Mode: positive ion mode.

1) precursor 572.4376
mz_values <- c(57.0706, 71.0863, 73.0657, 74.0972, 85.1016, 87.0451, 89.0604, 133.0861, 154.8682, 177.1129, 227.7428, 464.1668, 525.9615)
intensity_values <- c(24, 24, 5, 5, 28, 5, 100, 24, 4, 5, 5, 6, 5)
Fragments: 133.0861 C6H13O3+, 89.0604 C4H9O2+, 85.1016 C6H13+, 73.0657 C4H9O+, 71.0863 C5H11+, 57.0706 C4H9+. Tentatively CCCCCCCCCCOCCOCCOCCOCCOCCOCCOCCOCCOCCO or a related isomer (C28H58O10, [M+NH4]+). Estimated probability 0.52. RT 9.9 min.
Candidates for C28H58O10 [M+NH4]+, with the chance of each: CCCCCCCCCCOCCOCCOCCOCCOCCOCCOCCOCCOCCO (52%) | CC(C)CCCCCCCOCCOCCOCCOCCOCCOCCOCCOCCOCCO (4%) | none of these (44%)

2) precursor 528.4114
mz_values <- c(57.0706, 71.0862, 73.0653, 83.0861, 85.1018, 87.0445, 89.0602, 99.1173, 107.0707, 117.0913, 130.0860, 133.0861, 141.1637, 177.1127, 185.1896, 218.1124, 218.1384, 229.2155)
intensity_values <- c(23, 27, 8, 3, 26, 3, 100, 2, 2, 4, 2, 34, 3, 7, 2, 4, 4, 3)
Assigned ions: 133.0861 C6H13O3+, 89.0602 C4H9O2+, 85.1018 C6H13+, 73.0653 C4H9O+, 71.0862 C5H11+, 57.0706 C4H9+. Likely CCCCCCCCCCOCCOCCOCCOCCOCCOCCOCCOCCO or a close isomer (C26H54O9, [M+NH4]+). Estimated probability 0.71. RT 9.9 min.
Candidates for C26H54O9 [M+NH4]+, with the chance of each: CCCCCCCCCCOCCOCCOCCOCCOCCOCCOCCOCCO (71%) | none of these (29%)

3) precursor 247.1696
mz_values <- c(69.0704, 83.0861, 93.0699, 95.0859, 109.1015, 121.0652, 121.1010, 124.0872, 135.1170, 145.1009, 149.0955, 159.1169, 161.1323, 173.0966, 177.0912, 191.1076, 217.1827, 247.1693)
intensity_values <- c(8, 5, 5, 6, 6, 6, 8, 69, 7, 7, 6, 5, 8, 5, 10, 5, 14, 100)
Composition C16H23O2+; not identified further. RT 9.9 min.

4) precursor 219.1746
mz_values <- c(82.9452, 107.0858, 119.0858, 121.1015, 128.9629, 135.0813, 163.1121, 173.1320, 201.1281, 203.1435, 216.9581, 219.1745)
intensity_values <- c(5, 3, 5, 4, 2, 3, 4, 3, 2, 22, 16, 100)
Mass differences fit C2H6O to 173.1320, C4H8 to 163.1121. Ion C15H23O+, likely [M+H]+ of C15H22O; structure open. Estimated probability 0.70. RT 9.9 min.
Candidates for C15H22O [M+H]+, with the chance of each: Turmerone, CC(C)=CC(=O)CC(C)C1=CCC(C)=CC1 (15%) | none of these (85%)

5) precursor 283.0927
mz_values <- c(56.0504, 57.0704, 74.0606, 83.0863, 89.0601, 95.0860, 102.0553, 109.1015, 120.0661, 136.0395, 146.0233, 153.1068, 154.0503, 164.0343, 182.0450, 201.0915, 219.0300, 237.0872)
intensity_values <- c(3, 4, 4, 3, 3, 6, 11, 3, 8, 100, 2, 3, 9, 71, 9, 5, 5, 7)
Assigned ions: 164.0343 C8H6NO3+, 136.0395 C7H6NO2+. Tentatively N-(3-formamido-2-hydroxybenzoyl)-l-threonine, CC(O)C(NC(=O)c1cccc(NC=O)c1O)C(=O)O or a related isomer (C12H14N2O6, [M+H]+). Likely class: Benzene and substituted derivatives. Estimated probability 0.50. RT 9.9 min.
Candidates for C12H14N2O6 [M+H]+, with the chance of each: N-(3-formamido-2-hydroxybenzoyl)-l-threonine, CC(O)C(NC(=O)c1cccc(NC=O)c1O)C(=O)O (29%) | COC(=O)C(CO)NC(=O)c1cccc(NC=O)c1O (5%) | CC(OC(=O)c1cccc(NC=O)c1O)C(N)C(=O)O (in silico) (4%) | none of these (62%)

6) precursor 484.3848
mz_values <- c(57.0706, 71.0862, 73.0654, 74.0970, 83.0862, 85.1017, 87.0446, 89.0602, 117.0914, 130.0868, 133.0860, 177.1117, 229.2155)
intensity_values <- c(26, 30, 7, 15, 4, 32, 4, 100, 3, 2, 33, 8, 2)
Tentatively CCCCCCCCCCOCCOCCOCCOCCOCCOCCOCCO or a related isomer (C24H50O8, [M+NH4]+). Estimated probability 0.66. RT 9.9 min.
Candidates for C24H50O8 [M+NH4]+, with the chance of each: CCCCCCCCCCOCCOCCOCCOCCOCCOCCOCCO (66%) | none of these (34%)

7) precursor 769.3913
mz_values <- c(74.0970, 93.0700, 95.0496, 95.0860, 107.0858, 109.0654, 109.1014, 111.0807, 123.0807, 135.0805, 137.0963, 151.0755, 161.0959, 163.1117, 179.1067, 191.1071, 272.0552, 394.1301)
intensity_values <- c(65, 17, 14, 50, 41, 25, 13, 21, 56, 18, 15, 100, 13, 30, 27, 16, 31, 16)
Peaks explained: 151.0755 C9H11O2+, 123.0807 C8H11O+, 74.0970 C4H12N+. Tentatively CCCNCc1c2c(O)c3c(O)c(C)c4c(c3c1O)C(=O)C(C)(OC=CC(OC)C(C)C(OC(C)=O)C(C)C(O)C(C)C(O)C(C)C=CC=C(C)C(=O)N2)O4 or a related isomer (C41H56N2O12, [M+H]+). Estimated probability 0.52. RT 9.9 min.
Candidates for C41H56N2O12 [M+H]+, with the chance of each: CCN(CC)C(=O)COc1cc2c(O)c3c(O)c(C)c4c(c13)C(=O)C(C)(OC=CC(OC)C(C)C(O)C(C)C(O)C(C)C(O)C(C)C=CC=C(C)C(=O)N2)O4 (29%) | CCCNCc1c2c(O)c3c(O)c(C)c4c(c3c1O)C(=O)C(C)(OC=CC(OC)C(C)C(OC(C)=O)C(C)C(O)C(C)C(O)C(C)C=CC=C(C)C(=O)N2)O4 (7%) | none of these (64%)

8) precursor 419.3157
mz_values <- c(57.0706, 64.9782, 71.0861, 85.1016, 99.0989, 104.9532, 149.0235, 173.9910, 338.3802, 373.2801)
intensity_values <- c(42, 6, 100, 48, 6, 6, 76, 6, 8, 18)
Ion C26H43O4+, likely [M+H]+ of C26H42O4; structure open. Estimated probability 0.96. RT 9.9 min.
Candidates for C26H42O4 [M+H]+, with the chance of each: Diisononyl phthalate, CC(C)CCCCCCOC(=O)c1ccccc1C(=O)OCCCCCCC(C)C (30%) | Bis(3,5,5-trimethylhexyl) phthalate, CC(CCOC(=O)c1ccccc1C(=O)OCCC(C)CC(C)(C)C)CC(C)(C)C (5%) | bis(2,4-dimethylheptyl) benzene-1,2-dicarboxylate, CCCC(C)CC(C)COC(=O)c1ccccc1C(=O)OCC(C)CC(C)CCC (3%) | none of these (62%)

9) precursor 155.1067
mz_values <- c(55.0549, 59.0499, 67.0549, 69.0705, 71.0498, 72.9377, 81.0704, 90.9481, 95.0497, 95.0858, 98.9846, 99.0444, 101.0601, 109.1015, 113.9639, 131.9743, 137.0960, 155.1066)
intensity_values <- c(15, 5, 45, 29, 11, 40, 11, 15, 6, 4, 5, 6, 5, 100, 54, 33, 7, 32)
Mass differences fit CH2O2 to 109.1015. Assigned ions: 109.1015 C8H13+, 69.0705 C5H9+, 67.0549 C5H7+. Ion C9H15O2+, likely [M+H]+ of C9H14O2; structure open. Estimated probability 0.88. RT 9.9 min.

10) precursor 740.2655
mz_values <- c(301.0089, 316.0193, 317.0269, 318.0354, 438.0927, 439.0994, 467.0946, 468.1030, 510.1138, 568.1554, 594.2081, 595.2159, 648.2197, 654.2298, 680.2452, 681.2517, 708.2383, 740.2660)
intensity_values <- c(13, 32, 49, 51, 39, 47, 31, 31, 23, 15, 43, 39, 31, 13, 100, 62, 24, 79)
Mass differences fit C2H4O2 to 680.2452, C6H10O4 to 594.2081. Ranked ion formulas (unconfirmed): C27H52NO18P2+ 0.20. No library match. RT 10.0 min.

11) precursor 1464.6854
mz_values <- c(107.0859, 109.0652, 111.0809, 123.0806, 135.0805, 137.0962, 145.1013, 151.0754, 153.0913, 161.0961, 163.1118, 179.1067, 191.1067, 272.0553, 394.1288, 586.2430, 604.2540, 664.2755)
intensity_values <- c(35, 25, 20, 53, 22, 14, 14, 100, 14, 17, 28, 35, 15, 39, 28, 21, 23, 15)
Fragments with one fitting formula: 163.1118 C11H15O+, 135.0805 C9H11O+, 123.0806 C8H11O+, 109.0652 C7H9O+, 107.0859 C8H11+. No formula scored well. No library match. RT 10.0 min.

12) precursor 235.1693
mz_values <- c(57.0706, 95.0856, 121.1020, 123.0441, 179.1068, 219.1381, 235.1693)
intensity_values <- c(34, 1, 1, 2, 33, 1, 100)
Mass differences fit C4H8 to 179.1068. [M+H]+ of C15H22O2; best candidate, uncertain: 3,5-Ditert-butyl-4-hydroxybenzaldehyde, CC(C)(C)c1cc(C=O)cc(C(C)(C)C)c1O. Estimated probability 0.59. RT 10.0 min.
Candidates for C15H22O2 [M+H]+, with the chance of each: 3,5-Ditert-butyl-4-hydroxybenzaldehyde, CC(C)(C)c1cc(C=O)cc(C(C)(C)C)c1O (59%) | 3,5-Di-tert-butylsalicylaldehyde, CC(C)(C)c1cc(C=O)c(O)c(C(C)(C)C)c1 (6%) | none of these (35%)

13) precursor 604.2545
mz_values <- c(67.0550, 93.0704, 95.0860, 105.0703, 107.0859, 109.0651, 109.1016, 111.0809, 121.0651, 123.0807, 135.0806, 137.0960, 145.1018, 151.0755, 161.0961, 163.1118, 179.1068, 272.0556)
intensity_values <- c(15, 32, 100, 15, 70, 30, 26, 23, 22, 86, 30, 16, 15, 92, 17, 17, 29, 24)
Best ion formula, uncertain: C34H38NO9+. Estimated probability 0.59. RT 10.0 min.
Candidates for C34H41NO11 [M+H-2H2O]+, with the chance of each: Demethyl-desacetyl-rifamycin S, CC1=CC=CC(C)C(O)C(C)C(O)C(C)C(O)C(C)C(O)C=COC2(C)Oc3c(C)c(O)c4c(c3C2=O)C(=O)C=C(NC1=O)C4=O (10%) | none of these (90%)

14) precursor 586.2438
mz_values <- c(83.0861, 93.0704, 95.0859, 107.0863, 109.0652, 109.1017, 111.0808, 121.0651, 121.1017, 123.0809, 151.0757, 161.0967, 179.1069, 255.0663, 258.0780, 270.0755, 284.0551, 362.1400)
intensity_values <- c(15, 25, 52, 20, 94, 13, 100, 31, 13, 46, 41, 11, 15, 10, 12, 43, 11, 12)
Fragments with one fitting formula: 151.0757 C9H11O2+, 123.0809 C8H11O+, 111.0808 C7H11O+, 109.0652 C7H9O+, 95.0859 C7H11+. No formula scored well. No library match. RT 10.0 min.

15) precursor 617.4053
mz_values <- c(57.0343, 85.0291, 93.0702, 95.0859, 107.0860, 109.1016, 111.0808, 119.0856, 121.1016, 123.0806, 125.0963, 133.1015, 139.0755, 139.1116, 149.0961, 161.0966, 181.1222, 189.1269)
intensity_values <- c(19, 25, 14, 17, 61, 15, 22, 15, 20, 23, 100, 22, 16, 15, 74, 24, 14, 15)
Best ion formula, uncertain: C36H57O8+. Estimated probability 0.58. RT 10.0 min.

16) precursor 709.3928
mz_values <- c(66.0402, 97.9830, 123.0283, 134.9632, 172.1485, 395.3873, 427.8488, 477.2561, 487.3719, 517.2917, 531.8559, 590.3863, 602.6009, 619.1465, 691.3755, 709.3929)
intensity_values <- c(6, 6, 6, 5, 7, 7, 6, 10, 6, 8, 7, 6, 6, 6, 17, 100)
Composition C39H58NaO10+; not identified further. A better scan would help confirm this. RT 10.0 min.

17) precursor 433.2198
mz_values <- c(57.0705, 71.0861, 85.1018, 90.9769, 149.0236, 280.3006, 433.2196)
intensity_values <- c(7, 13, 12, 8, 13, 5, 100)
Best ion formula, uncertain: C22H34NaO7+. A better scan would help confirm this. Estimated probability 0.81. RT 10.1 min.

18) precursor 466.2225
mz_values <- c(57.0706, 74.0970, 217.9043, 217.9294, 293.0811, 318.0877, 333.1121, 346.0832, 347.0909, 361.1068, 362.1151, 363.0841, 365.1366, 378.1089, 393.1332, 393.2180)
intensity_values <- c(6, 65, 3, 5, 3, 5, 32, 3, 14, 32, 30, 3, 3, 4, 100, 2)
Peaks explained: 393.1332 C23H21O6+, 333.1121 C21H17O4+, 74.0970 C4H12N+, 57.0706 C4H9+. Ion C27H32NO6+, likely [M+H]+ of C27H31NO6; structure open. Estimated probability 0.89. RT 10.1 min.

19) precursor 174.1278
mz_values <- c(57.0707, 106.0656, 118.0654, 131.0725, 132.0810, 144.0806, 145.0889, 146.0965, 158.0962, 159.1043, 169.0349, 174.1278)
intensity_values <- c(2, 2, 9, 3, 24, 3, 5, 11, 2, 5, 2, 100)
Mass differences fit C2H4 to 146.0965, C3H6 to 132.0810, C4H8 to 118.0654. Likely 2,2,4-Trimethyl-1,2-dihydroquinoline, CC1=CC(C)(C)Nc2ccccc21 or a close isomer (C12H15N, [M+H]+). Estimated probability 0.73. RT 10.1 min.
Candidates for C12H15N [M+H]+, with the chance of each: 2,2,4-Trimethyl-1,2-dihydroquinoline, CC1=CC(C)(C)Nc2ccccc21 (47%) | none of these (53%)

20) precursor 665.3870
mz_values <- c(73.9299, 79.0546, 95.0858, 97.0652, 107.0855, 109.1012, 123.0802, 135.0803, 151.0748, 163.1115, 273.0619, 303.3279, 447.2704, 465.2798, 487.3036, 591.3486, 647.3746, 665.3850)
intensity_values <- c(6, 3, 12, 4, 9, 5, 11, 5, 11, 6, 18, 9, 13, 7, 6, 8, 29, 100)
Composition C34H58NaO11+; not identified further. Estimated probability 0.98. RT 10.1 min.

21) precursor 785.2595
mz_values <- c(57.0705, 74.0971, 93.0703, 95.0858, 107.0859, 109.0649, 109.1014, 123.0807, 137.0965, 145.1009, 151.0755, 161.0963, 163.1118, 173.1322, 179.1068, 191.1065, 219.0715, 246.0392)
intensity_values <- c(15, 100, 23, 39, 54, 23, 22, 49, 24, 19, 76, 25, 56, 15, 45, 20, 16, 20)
Best ion formula, uncertain: C46H41O12+. Another ion of the same compound would help confirm this. Estimated probability 0.70. RT 10.1 min.

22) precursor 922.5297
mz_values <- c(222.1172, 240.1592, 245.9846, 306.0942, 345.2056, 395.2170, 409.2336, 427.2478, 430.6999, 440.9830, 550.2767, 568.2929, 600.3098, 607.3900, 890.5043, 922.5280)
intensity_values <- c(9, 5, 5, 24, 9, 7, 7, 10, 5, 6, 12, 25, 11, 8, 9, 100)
Mass differences fit CH4O to 890.5043. Fragments: 890.5043 C49H73NNaO12+, 568.2929 C32H42NO8+, 427.2478 C26H35O5+, 345.2056 C21H29O4+, 240.1592 C13H22NO3+. Best ion formula, uncertain: C50H77NNaO13+. Estimated probability 0.69. RT 10.1 min.
Candidates for C50H77NO13 [M+Na]+, with the chance of each: COC1CC2CCC(C)C(O)(O2)C(=O)C(=O)N2CCCC2C(=O)OC(C(C)CC2CCC(O)C(OC)C2)CC(=O)C(C)C=C(C)C(O)C(OC)C(=O)C(C)CC(C)C=CC=CC=C1C (17%) | COC1CC(CC(C)C2CC(=O)C(C)C=C(C)C(O)C(OC)C(=O)C(C)CC(C)C=CC=CC=C(C)C(O)CC3CCC(C)C(O)(O3)C(=O)C(=O)N3CCCCC3C(=O)O2)CCC1O (17%) | COC1CC2CCC(C)C(O)(O2)C(=O)C(=O)N2CCCCC2C(=O)OC(C(C)CC2CCC(O)C(OC)C2)CC(=O)C(C)C=C(C)C(O)C(O)C(=O)C(C)CC(C)C=CC=CC=C1C (7%) | none of these (59%)

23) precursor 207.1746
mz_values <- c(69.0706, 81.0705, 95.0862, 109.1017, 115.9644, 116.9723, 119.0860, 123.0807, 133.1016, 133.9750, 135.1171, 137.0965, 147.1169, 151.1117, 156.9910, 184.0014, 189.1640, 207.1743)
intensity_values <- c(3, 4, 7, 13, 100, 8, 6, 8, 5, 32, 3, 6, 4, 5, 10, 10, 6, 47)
Assigned ions: 123.0807 C8H11O+, 109.1017 C8H13+. Ion C14H23O+, likely [M+H]+ of C14H22O; structure open. Some main peaks are unassigned, so the spectrum may be mixed. RT 10.1 min.

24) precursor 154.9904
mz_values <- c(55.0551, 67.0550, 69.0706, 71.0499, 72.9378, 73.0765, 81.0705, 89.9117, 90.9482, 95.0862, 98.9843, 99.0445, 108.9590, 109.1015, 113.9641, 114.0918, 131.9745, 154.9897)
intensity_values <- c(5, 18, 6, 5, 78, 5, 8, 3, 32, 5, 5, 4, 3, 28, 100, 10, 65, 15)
Reads as inorganic or metal-containing ion. Estimated probability 0.80. RT 10.1 min.

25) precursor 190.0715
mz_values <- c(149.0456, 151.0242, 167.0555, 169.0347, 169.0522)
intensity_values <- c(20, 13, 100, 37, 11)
Reads as siloxane background ion. Estimated probability 0.95. RT 10.2 min.

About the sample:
Mass spectrometer: Q Exactive HF
Preparation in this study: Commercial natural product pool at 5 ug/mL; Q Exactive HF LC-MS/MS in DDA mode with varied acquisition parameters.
Dose: 5 ug/mL
Material: commercial natural products pool
Method: DDA, Top 15
Title: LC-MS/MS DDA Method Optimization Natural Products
Tags: Natural compounds, Parameters, DDA
